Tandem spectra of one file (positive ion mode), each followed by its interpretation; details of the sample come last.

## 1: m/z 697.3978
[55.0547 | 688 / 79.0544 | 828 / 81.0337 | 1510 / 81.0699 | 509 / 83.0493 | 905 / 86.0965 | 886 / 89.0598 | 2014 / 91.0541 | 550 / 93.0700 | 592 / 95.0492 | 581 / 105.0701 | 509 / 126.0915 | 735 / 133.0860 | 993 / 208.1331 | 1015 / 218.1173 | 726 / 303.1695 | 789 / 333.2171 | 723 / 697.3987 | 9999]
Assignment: Small ions: 126.0915 C7H12NO+, 105.0701 C8H9+, 93.0700 C7H9+, 91.0541 C7H7+, 89.0598 C4H9O2+, 86.0965 C5H12N+, 83.0493 C5H7O+, 81.0699 C6H9+, 81.0337 C5H5O+, 79.0544 C6H7+, 55.0547 C4H7+. Eluted at 258 s.

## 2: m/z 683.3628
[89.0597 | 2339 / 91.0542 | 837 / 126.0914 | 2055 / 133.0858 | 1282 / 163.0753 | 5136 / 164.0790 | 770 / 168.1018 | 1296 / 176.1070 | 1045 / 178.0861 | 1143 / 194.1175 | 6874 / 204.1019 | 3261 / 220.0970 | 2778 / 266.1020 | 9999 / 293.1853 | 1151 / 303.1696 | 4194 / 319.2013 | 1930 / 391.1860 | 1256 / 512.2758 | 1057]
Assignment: Small ions: 91.0542 C7H7+, 89.0597 C4H9O2+. Eluted at 259 s.

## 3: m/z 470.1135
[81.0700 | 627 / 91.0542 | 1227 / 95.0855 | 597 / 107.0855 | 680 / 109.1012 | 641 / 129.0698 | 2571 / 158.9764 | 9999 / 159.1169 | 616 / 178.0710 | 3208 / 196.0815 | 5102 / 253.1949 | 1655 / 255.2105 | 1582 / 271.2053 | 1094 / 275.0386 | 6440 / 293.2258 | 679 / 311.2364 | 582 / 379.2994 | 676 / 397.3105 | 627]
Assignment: Tentative formulas, best first: C16H24NO15+ (score 0.57, explains 73%). Under C16H24NO15+: assigned ions: 275.0386 C10H11O9+, 196.0815 C6H14NO6+, 178.0710 C6H12NO5+, 159.1169 C12H15+, 158.9764 CH3O9+, 129.0698 C10H9+, 109.1012 C8H13+, 107.0855 C8H11+, 95.0855 C7H11+, 91.0542 C7H7+, 81.0700 C6H9+. Eluted at 260 s.

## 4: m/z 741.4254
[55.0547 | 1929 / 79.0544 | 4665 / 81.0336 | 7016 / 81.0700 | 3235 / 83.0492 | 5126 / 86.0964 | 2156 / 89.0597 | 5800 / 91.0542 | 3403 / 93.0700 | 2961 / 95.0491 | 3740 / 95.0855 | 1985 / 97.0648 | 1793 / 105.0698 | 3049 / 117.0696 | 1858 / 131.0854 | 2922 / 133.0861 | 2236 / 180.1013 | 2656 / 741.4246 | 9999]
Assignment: Small ions: 133.0861 C6H13O3+, 131.0854 C10H11+, 117.0696 C9H9+, 105.0698 C8H9+, 95.0855 C7H11+, 93.0700 C7H9+, 91.0542 C7H7+, 89.0597 C4H9O2+, 86.0964 C5H12N+, 81.0700 C6H9+, 81.0336 C5H5O+, 79.0544 C6H7+, 55.0547 C4H7+. Eluted at 260 s.

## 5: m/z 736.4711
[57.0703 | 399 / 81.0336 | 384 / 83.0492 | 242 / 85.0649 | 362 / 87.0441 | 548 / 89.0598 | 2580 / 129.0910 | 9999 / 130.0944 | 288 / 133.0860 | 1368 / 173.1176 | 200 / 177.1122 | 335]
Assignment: Small ions: 89.0598 C4H9O2+, 87.0441 C4H7O2+. Eluted at 261 s.

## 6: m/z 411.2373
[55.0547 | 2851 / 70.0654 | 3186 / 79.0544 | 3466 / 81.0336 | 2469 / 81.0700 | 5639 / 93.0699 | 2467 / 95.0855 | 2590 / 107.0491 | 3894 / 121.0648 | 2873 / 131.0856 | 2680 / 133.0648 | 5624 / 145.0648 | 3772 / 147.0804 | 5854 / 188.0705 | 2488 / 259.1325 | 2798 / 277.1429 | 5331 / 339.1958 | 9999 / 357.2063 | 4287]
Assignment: Losses from the precursor: 3 H2O to 357.2063. Small ions: 131.0856 C10H11+, 95.0855 C7H11+, 93.0699 C7H9+, 81.0700 C6H9+, 81.0336 C5H5O+, 79.0544 C6H7+, 70.0654 C4H8N+, 55.0547 C4H7+. Eluted at 262 s.

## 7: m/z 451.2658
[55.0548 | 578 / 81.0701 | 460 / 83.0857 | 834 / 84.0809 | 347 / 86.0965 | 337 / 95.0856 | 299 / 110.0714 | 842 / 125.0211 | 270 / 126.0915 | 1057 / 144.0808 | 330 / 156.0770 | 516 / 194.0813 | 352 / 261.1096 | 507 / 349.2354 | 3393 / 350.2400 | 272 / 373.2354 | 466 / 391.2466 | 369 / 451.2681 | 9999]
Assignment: Losses from the precursor: C2H4O2 to 391.2466. Small ions: 144.0808 C10H10N+, 126.0915 C7H12NO+, 95.0856 C7H11+, 86.0965 C5H12N+, 84.0809 C5H10N+, 83.0857 C6H11+, 81.0701 C6H9+, 55.0548 C4H7+. Eluted at 263 s.

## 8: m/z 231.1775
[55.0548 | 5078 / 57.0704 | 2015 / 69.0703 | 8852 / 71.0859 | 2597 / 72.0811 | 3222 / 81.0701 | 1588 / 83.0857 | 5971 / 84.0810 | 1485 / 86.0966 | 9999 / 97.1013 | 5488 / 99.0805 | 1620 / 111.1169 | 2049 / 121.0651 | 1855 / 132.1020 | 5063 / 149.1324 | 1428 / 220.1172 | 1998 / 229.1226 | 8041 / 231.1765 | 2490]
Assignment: Small ions: 111.1169 C8H15+, 97.1013 C7H13+, 83.0857 C6H11+, 71.0859 C5H11+, 69.0703 C5H9+, 57.0704 C4H9+, 55.0548 C4H7+. Eluted at 263 s.

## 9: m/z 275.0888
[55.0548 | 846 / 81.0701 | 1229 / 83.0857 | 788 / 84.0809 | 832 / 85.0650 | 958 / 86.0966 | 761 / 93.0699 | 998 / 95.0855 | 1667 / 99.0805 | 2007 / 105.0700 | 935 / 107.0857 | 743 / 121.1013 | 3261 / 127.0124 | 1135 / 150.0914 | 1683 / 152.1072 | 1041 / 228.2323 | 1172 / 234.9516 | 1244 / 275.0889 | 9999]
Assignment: Small ions: 107.0857 C8H11+, 105.0700 C8H9+, 95.0855 C7H11+, 93.0699 C7H9+, 86.0966 C5H12N+, 85.0650 C5H9O+, 84.0809 C5H10N+, 83.0857 C6H11+, 81.0701 C6H9+, 55.0548 C4H7+. Eluted at 264 s.

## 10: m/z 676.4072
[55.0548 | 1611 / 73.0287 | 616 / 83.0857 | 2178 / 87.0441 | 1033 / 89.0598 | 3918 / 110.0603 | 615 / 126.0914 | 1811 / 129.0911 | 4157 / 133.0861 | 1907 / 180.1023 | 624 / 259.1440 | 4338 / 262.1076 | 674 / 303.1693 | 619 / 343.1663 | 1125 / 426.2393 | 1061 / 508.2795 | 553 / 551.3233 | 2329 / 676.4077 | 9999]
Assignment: Small ions: 133.0861 C6H13O3+, 110.0603 C6H8NO+, 89.0598 C4H9O2+, 87.0441 C4H7O2+, 83.0857 C6H11+, 73.0287 C3H5O2+, 55.0548 C4H7+. Eluted at 264 s.

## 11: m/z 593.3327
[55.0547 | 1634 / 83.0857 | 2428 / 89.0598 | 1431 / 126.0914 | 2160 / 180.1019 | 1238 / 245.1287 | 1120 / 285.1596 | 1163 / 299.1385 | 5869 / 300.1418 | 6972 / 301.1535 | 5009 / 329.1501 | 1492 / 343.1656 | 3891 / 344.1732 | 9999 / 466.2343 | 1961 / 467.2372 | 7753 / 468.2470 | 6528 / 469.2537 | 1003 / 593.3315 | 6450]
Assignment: C33H45N4O6+; most likely C33H44N4O6 as [M+H]+. No structure assigned. Likely class: Tetrapyrroles and derivatives. Eluted at 266 s.
Peak formulas, by exact mass: 593.3315: C33H45N4O6+ (precursor); 468.2470: C26H34N3O5+; 466.2343: C26H32N3O5+; 344.1732: C19H24N2O4+•; 343.1656: C19H23N2O4+; 329.1501: C18H21N2O4+; 301.1535: C17H21N2O3+; 300.1418: C12H20N4O5+•; 299.1385: C17H19N2O3+; 285.1596: C17H21N2O2+; 245.1287: C14H17N2O2+; 180.1019: C10H14NO2+; 126.0914: C7H12NO+; 83.0857: C6H11+; 55.0547: C4H7+
Structure candidates for C33H44N4O6 [M+H]+, most likely first: Urobilinogen, CCC1=C(C)C(Cc2[nH]c(Cc3[nH]c(CC4NC(=O)C(C)=C4CC)c(C)c3CCC(=O)O)c(CCC(=O)O)c2C)NC1=O (0.51); CCC=C(C)C(Cc1[nH]c(C=C2N=C(CC3NC(=O)C(C)=C3CC)C(C)=C2CCC(=O)O)c(CCC(=O)O)c1C)NC=O (0.09); none of these (0.40)

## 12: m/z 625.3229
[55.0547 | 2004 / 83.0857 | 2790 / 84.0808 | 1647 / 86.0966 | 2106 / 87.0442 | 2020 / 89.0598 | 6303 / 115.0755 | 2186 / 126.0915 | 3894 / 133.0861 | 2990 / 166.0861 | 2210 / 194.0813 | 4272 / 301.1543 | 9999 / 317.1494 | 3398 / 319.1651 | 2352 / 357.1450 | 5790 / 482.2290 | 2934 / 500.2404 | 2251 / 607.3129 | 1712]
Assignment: Best ion formula, uncertain: C33H45N4O8+. This ion alone may not settle the call. Eluted at 267 s.
Peak formulas, by exact mass: 607.3129: C33H43N4O7+; 482.2290: C26H32N3O6+; 357.1450: C19H21N2O5+; 319.1651: C17H23N2O4+; 317.1494: C17H21N2O4+; 301.1543: C17H21N2O3+; 194.0813: C10H12NO3+; 166.0861: C9H12NO2+; 126.0915: C7H12NO+; 115.0755: C6H11O2+; 87.0442: C4H7O2+; 86.0966: C5H12N+; 84.0808: C5H10N+; 83.0857: C6H11+; 55.0547: C4H7+

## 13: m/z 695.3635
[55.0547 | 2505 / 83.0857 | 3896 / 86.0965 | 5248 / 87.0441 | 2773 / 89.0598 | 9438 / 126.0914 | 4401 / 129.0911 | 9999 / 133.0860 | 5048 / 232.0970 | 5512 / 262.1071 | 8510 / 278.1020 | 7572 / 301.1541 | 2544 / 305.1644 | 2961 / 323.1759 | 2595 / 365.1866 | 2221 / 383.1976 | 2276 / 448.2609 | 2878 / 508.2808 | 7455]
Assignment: Small ions: 89.0598 C4H9O2+, 87.0441 C4H7O2+, 86.0965 C5H12N+, 83.0857 C6H11+, 55.0547 C4H7+. Eluted at 268 s.

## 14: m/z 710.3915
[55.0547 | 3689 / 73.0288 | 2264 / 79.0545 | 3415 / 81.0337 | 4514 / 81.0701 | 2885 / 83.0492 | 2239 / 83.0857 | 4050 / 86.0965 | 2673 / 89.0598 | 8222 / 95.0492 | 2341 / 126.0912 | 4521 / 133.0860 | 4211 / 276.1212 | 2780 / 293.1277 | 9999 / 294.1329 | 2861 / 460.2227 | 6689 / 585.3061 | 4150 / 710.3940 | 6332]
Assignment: Small ions: 89.0598 C4H9O2+, 86.0965 C5H12N+, 83.0857 C6H11+, 81.0701 C6H9+, 81.0337 C5H5O+, 79.0545 C6H7+, 73.0288 C3H5O2+, 55.0547 C4H7+. Eluted at 269 s.

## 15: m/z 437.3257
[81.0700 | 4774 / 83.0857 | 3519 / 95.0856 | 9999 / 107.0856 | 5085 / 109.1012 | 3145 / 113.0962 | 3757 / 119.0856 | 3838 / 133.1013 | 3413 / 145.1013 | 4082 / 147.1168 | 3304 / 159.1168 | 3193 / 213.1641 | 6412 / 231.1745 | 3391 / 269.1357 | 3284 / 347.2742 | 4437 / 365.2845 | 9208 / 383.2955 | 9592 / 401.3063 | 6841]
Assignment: Losses from the precursor: 2 H2O to 401.3063, 3 H2O to 383.2955. Small ions: 159.1168 C12H15+, 147.1168 C11H15+, 145.1013 C11H13+, 133.1013 C10H13+, 119.0856 C9H11+, 109.1012 C8H13+, 107.0856 C8H11+, 95.0856 C7H11+, 83.0857 C6H11+, 81.0700 C6H9+. Eluted at 271 s.

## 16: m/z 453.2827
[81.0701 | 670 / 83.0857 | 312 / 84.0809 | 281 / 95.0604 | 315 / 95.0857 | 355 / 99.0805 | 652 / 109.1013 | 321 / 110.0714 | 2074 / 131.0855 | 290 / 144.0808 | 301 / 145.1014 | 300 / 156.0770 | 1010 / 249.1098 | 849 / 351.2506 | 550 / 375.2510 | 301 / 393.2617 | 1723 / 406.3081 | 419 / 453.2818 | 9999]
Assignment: Losses from the precursor: C2H4O2 to 393.2617. Small ions: 145.1014 C11H13+, 144.0808 C10H10N+, 131.0855 C10H11+, 109.1013 C8H13+, 95.0857 C7H11+, 95.0604 C5H7N2+, 84.0809 C5H10N+, 83.0857 C6H11+, 81.0701 C6H9+. Eluted at 271 s.

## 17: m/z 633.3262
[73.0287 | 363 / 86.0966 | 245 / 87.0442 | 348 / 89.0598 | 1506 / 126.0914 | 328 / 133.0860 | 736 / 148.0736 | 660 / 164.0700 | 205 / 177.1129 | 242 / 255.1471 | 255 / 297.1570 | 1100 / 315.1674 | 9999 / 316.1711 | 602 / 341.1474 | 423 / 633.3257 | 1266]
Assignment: C33H46N4NaO7+; most likely C33H46N4O7 as [M+Na]+. No structure assigned. This ion alone may not settle the call. Eluted at 272 s.
Peak formulas, by exact mass: 633.3257: C33H46N4NaO7+ (precursor); 148.0736: C7H11NNaO+

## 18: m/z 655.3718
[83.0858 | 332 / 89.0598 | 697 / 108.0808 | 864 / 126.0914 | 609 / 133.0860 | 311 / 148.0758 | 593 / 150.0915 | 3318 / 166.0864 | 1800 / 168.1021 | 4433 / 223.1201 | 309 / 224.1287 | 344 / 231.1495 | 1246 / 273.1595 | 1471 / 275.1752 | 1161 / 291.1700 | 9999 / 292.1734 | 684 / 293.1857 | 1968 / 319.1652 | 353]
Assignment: Best ion formula, uncertain: C35H51N4O8+. Eluted at 272 s.
Peak formulas, by exact mass: 293.1857: C16H25N2O3+; 291.1700: C16H23N2O3+; 275.1752: C16H23N2O2+; 273.1595: C16H21N2O2+; 231.1495: C14H19N2O+; 168.1021: C9H14NO2+; 166.0864: C9H12NO2+; 150.0915: C9H12NO+; 148.0758: C9H10NO+; 126.0914: C7H12NO+; 108.0808: C7H10N+

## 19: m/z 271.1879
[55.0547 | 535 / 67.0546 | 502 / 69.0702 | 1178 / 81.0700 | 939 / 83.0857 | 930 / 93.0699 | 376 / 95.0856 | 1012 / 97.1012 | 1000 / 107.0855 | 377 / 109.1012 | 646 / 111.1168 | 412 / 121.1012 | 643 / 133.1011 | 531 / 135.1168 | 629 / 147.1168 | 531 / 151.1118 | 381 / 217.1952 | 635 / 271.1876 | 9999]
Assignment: Small ions: 69.0702 C5H9+, 67.0546 C5H7+, 55.0547 C4H7+. Eluted at 273 s.

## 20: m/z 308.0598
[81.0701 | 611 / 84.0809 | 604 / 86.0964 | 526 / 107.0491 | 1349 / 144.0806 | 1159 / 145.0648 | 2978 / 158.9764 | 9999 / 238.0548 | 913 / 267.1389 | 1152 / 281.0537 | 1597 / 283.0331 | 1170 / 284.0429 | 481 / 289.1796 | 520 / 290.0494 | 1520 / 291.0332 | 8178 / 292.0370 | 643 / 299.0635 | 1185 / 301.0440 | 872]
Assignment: Losses from the precursor: NH3 to 291.0332, H2O to 290.0494. Tentative formulas, best first: C10H14NO10+ (score 0.64, explains 64%); C16H16Cl2NO+ (score 0.29, explains 64%). Under C10H14NO10+: fragments: 291.0332 C10H11O10+, 290.0494 C10H12NO9+, 238.0548 C7H12NO8+, 158.9764 CH3O9+, 107.0491 C7H7O+, 84.0809 C5H10N+, 81.0701 C6H9+. Eluted at 274 s.

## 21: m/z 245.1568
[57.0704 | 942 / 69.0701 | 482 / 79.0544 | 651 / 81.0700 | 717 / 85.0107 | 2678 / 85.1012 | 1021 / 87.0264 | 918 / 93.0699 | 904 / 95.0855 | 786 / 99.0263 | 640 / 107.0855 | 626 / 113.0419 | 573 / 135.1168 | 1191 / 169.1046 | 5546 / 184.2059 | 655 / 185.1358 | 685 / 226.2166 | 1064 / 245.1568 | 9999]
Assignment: Losses from the precursor: C2H4O2 to 185.1358. Tentative formulas, best first: C13H25O2S+ (score 0.85, explains 87%). Under C13H25O2S+: fragments: 185.1358 C11H21S+, 169.1046 C10H17S+, 135.1168 C10H15+, 113.0419 C6H9S+, 107.0855 C8H11+, 99.0263 C5H7S+, 95.0855 C7H11+, 93.0699 C7H9+, 87.0264 C4H7S+, 85.1012 C6H13+, 85.0107 C4H5S+, 81.0700 C6H9+, 79.0544 C6H7+, 69.0701 C5H9+, 57.0704 C4H9+. Eluted at 275 s.

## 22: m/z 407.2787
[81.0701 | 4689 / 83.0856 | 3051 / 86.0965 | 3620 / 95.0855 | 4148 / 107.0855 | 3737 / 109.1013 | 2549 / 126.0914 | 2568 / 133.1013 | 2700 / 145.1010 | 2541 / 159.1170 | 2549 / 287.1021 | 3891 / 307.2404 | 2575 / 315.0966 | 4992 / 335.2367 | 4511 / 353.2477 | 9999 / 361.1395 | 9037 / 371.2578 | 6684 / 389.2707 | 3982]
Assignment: Losses from the precursor: 2 H2O to 371.2578, 3 H2O to 353.2477. Small ions: 159.1170 C12H15+, 145.1010 C11H13+, 133.1013 C10H13+, 109.1013 C8H13+, 107.0855 C8H11+, 95.0855 C7H11+, 86.0965 C5H12N+, 83.0856 C6H11+, 81.0701 C6H9+. Eluted at 276 s.

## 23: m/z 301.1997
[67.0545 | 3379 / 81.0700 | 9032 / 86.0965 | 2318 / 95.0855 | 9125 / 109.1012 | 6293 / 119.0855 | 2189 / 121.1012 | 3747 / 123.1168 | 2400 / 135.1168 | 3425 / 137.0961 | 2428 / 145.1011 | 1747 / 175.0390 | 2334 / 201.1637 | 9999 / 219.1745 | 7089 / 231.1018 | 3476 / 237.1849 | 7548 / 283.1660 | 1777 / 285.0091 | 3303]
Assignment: Losses from the precursor: CH2O2 + H2O to 237.1849. Small ions: 145.1011 C11H13+, 135.1168 C10H15+, 123.1168 C9H15+, 119.0855 C9H11+, 109.1012 C8H13+, 95.0855 C7H11+, 86.0965 C5H12N+, 81.0700 C6H9+, 67.0545 C5H7+. Eluted at 276 s.

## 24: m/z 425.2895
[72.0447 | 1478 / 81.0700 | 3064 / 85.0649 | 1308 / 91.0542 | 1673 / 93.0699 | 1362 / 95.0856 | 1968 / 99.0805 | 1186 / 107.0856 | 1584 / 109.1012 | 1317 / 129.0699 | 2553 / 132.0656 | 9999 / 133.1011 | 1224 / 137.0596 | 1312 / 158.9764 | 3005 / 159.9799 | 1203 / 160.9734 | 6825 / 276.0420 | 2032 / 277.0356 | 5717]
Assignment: Best ion formula, uncertain: C24H41O6+. Much of the strong signal is not assigned to this ion. Eluted at 279 s.

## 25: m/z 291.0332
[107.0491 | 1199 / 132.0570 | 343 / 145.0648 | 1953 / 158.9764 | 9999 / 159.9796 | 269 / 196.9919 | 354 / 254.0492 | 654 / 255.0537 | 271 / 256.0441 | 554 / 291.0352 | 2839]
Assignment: Best ion formula, uncertain: C16H13Cl2O+. Eluted at 279 s.
Peak formulas, by exact mass: 291.0352: C16H13Cl2O+ (precursor); 158.9764: C7H5Cl2+; 145.0648: C10H9O+; 107.0491: C7H7O+

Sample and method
Species: Homo sapiens
Acquired on: Q Exactive
Study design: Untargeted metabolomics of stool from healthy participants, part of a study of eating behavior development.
Method: C18 RP-UHPLC, Q Exactive, positive mode
Material: stool
Extract: ethanol-water (9:1)
Clinical group: healthy
Data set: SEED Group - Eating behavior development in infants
